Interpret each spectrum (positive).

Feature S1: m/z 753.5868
570.5197	16
579.5359	2
580.5480	4	C40H70NO+
581.5385	20
694.5137	25	C38H74NNaO6P+ (loss of C3H9N)
753.5915	100	precursor
Call: A weak lead: SM 36:1;O2, C41H83N2O6P, [M+Na]+. RT 6.5 min.

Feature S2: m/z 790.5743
184.0738	5	C5H15NO4P+
605.5515	23	C39H73O4+
607.5125	3
649.5027	1
649.5273	4
731.5040	14	C43H72O7P+ (loss of C3H9N)
760.5894	4
782.5759	1
790.5726	100	precursor
Call: A weak lead: PC O-38:7, C46H80NO7P, [M+H]+. A better scan would help confirm this. RT 6.6 min.

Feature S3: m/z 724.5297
266.2835	2	C18H36N+
279.2685	2	C19H35O+
361.2742	50	C23H37O3+
364.2614	30
484.2844	5	C25H43NO6P+
583.5096	18	C39H67O3+
706.5153	3	C41H73NO6P+ (loss of H2O)
724.5292	100	precursor
Call: A weak lead: PE O-36:5, C41H74NO7P, [M+H]+. RT 6.6 min.

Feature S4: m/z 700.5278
337.2751	64	C21H37O3+
364.2621	32
460.2870	5
559.5099	21	C37H67O3+
700.5314	100	precursor
Call: A weak lead: PE O-34:3, C39H74NO7P, [M+H]+. RT 6.7 min.

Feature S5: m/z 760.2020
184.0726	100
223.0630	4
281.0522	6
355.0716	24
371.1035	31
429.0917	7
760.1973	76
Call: Likely siloxane background ion. A better scan would help confirm this. RT 6.8 min.

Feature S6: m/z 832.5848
184.0719	1
627.5380	1
649.5191	13
773.5121	14	C43H75NaO8P+ (loss of C3H9N)
829.9387	1
832.5851	100	precursor
Call: Likely formula C46H84NO8P ([M+Na]+, ion C46H84NNaO8P+). Class: Glycerophospholipids. RT 6.8 min.

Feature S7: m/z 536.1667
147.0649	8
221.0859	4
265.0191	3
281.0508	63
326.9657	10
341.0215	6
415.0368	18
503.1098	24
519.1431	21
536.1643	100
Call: Likely siloxane background ion. RT 6.9 min.

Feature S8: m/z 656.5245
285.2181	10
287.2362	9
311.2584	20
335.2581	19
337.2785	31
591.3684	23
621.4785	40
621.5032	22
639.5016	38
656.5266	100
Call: Ion formula probably C41H70NO5+. RT 7.0 min.

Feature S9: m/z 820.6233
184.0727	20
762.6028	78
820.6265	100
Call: Ion formula probably C48H87NO7P+. A better scan would help confirm this. RT 7.1 min.

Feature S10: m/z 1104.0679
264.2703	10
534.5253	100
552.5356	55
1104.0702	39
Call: Ion formula probably C70H139N2O6+. Much of the strong signal is not assigned to this ion. RT 7.2 min.

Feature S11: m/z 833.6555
650.5845	12
774.5767	20	C44H82NNaO6P+ (loss of C3H9N)
833.6505	100	precursor
Call: [M+Na]+ of SM 42:3;O2, C47H91N2O6P. RT 7.3 min.

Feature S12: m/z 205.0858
93.0380	5
121.0289	14	C7H5O2+ (loss of C5H8O)
122.9436	5
149.0233	100	C8H5O3+ (loss of C4H8)
163.9656	10
Call: Likely Monobutyl phthalate, CCCCOC(=O)c1ccccc1C(=O)O or a close isomer (C12H14O4, [M+H-H2O]+). RT 7.4 min.
Chance of each structure for C12H14O4 [M+H-H2O]+: Monobutyl phthalate, CCCCOC(=O)c1ccccc1C(=O)O: 39%; other: 61%

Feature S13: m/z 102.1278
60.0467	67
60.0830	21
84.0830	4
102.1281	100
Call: Ion formula probably C6H16N+. RT 7.5 min.

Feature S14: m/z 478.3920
88.1122	100	C5H14N+
478.3882	88	precursor
Call: Ion formula probably C29H52NO4+. RT 7.5 min.

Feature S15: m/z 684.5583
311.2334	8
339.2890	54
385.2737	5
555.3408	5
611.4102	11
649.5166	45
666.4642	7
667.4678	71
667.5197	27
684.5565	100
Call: Ion formula C43H74NO5+; adduct and structure open. RT 7.6 min.

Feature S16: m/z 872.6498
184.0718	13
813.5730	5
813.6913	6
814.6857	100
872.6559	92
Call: Ion formula probably C50H92NNaO7P+. RT 7.6 min.

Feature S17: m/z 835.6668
652.6025	12
776.5966	22	C44H84NNaO6P+ (loss of C3H9N)
835.6695	100	precursor
Call: Likely the lipid SM 42:2;O2 (C47H93N2O6P, [M+Na]+). RT 7.6 min.

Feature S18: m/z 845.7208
184.0732	16	C9H12O4+•
787.6718	100	C45H91N2O8+ (loss of C3H6O)
845.7232	21	precursor
Call: Likely the lipid HexCer 42:1;O3 (C48H93NO9, [M+NH4]+). A better scan would help confirm this. RT 7.7 min.

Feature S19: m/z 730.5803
307.2982	2	C21H39O+
339.2876	37	C21H39O3+
392.2921	20
462.2967	2	C23H45NO6P+
589.5566	12	C39H73O3+
730.5714	100	precursor
Call: A weak lead: PE O-36:2, C41H80NO7P, [M+H]+. RT 7.7 min.

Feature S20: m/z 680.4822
439.2032	4	C26H32O4P+
495.2677	16	C30H40O4P+
551.3307	20	C34H48O4P+
607.3934	31	C38H56O4P+ (loss of C4H11N)
663.4569	100	C42H64O4P+ (loss of NH3)
680.4840	17	precursor
Call: Tentatively Tris(2,4-di-tert-butylphenyl)phosphate, CC(C)(C)c1ccc(OP(=O)(Oc2ccc(C(C)(C)C)cc2C(C)(C)C)Oc2ccc(C(C)(C)C)cc2C(C)(C)C)c(C(C)(C)C)c1 (C42H63O4P, [M+NH4]+). RT 7.7 min.
Chance of each structure for C42H63O4P [M+NH4]+: Tris(2,4-di-tert-butylphenyl)phosphate, CC(C)(C)c1ccc(OP(=O)(Oc2ccc(C(C)(C)C)cc2C(C)(C)C)Oc2ccc(C(C)(C)C)cc2C(C)(C)C)c(C(C)(C)C)c1: 59%; tris(3,5-ditert-butylphenyl) phosphate, CC(C)(C)c1cc(OP(=O)(Oc2cc(C(C)(C)C)cc(C(C)(C)C)c2)Oc2cc(C(C)(C)C)cc(C(C)(C)C)c2)cc(C(C)(C)C)c1: 4%; other: 37%

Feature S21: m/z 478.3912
88.1129	100	C5H14N+
478.3900	83	precursor
Call: Ion formula probably C29H52NO4+. Class: Steroids and steroid derivatives. RT 7.9 min.

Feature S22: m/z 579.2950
301.1406	100	C16H22NaO4+
579.2900	21	precursor
Call: Ion formula probably C32H44NaO8+. RT 7.9 min.

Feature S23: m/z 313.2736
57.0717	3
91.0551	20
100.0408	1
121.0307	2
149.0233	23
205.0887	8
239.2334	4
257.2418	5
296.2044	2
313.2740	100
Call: Ion formula probably C19H37O3+. A better scan would help confirm this. RT 7.9 min.

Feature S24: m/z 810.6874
184.0740	7
264.2682	16	C18H34N+
612.6094	9	C42H78NO+
630.6204	42	C42H80NO2+
648.6303	7	C42H82NO3+
792.6716	100	C48H90NO7+ (loss of H2O)
Call: A weak lead: HexCer 42:2;O2, C48H91NO8, [M+H]+. RT 8.0 min.

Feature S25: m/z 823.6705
640.6002	12
764.5945	24	C43H84NNaO6P+ (loss of C3H9N)
823.6670	100	precursor
Call: [M+Na]+ of SM 41:1;O2, C46H93N2O6P. RT 8.0 min.

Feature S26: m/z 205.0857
65.0384	5	C5H5+
121.0263	10
149.0230	100	C8H5O3+ (loss of C4H8)
163.9648	10
Call: Likely Monobutyl phthalate, CCCCOC(=O)c1ccccc1C(=O)O or a close isomer (C12H14O4, [M+H-H2O]+). RT 8.0 min.
Chance of each structure for C12H14O4 [M+H-H2O]+: Monobutyl phthalate, CCCCOC(=O)c1ccccc1C(=O)O: 39%; other: 61%

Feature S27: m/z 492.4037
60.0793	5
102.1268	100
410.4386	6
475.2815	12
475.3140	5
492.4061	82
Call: Ion formula probably C30H54NO4+. A better scan would help confirm this. RT 8.0 min.

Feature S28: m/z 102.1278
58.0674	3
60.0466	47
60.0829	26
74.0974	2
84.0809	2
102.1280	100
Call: Ion formula probably C6H16N+. RT 8.1 min.

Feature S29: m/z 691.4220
301.1408	34	C16H22NaO4+
413.2669	100
691.4247	29	precursor
Call: Ion formula probably C40H60NaO8+. RT 8.1 min.

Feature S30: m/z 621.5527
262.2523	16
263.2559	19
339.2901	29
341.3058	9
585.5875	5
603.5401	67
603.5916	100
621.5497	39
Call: Ion formula probably C39H73O5+. RT 8.1 min.

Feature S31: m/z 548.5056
107.0482	12	C7H7O+
149.0588	26	C9H9O2+
163.1117	4	C11H15O+
167.0695	14	C9H11O3+
419.3510	68	C27H47O3+
475.4160	84	C31H55O3+ (loss of C4H11N)
531.4835	10
548.5063	100	precursor
Call: Likely Irganox 1076, CCCCCCCCCCCCCCCCCCOC(=O)CCc1cc(C(C)(C)C)c(O)c(C(C)(C)C)c1 or a close isomer (C35H62O3, [M+NH4]+). Class: Fatty Acyls. RT 8.2 min.
Chance of each structure for C35H62O3 [M+NH4]+: Irganox 1076, CCCCCCCCCCCCCCCCCCOC(=O)CCc1cc(C(C)(C)C)c(O)c(C(C)(C)C)c1: 77%; octadecyl 3-(2,3-ditert-butyl-4-hydroxyphenyl)propanoate, CCCCCCCCCCCCCCCCCCOC(=O)CCc1ccc(O)c(C(C)(C)C)c1C(C)(C)C: 3%; other: 20%

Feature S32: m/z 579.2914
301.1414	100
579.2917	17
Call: Ion formula probably C32H44NaO8+. RT 8.3 min.

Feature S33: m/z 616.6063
238.2502	2
250.2524	18	C17H32N+
264.2687	3	C18H34N+
278.2948	2
553.2990	2
581.5492	1
586.5891	2	C40H76NO+ (loss of CH2O)
598.5811	5
598.6155	5
616.6017	100	precursor
Call: Likely formula C41H79NO3 ([M+H-H2O]+, ion C41H78NO2+). A better scan would help confirm this. RT 8.3 min.

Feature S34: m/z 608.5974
236.2377	31	C16H30N+
250.2524	8	C17H32N+
354.3744	4	C23H48NO+
572.5785	5	C39H74NO+ (loss of 2 H2O)
590.5865	100	C39H76NO2+ (loss of H2O)
591.6176	8
608.6022	40	precursor
Call: A weak lead: Cer 39:1;O2, C39H77NO3, [M+H]+. RT 8.3 min.

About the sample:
Method: positive mode QTOF lipidomics
Run type: pooled QC
Study: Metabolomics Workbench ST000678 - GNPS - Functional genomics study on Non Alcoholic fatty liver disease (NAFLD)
